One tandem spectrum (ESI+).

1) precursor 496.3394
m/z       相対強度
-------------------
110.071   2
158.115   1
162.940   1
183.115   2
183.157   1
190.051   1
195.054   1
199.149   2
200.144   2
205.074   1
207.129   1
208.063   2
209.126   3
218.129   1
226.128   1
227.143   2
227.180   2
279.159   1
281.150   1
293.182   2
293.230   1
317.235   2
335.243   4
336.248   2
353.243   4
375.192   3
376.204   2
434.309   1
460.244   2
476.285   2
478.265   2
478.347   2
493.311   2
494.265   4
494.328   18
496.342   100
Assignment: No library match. Candidate ion formulas, none certain: C24H51NO7P+ (score 0.14, explains 60%). Elutes at 4.0 min.

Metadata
Source given for the study: animalia
Mass spectrometer: maXis
Preparation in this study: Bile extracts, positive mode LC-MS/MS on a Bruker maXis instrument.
Material: bile
Method: positive mode LC-MS/MS, maXis
Data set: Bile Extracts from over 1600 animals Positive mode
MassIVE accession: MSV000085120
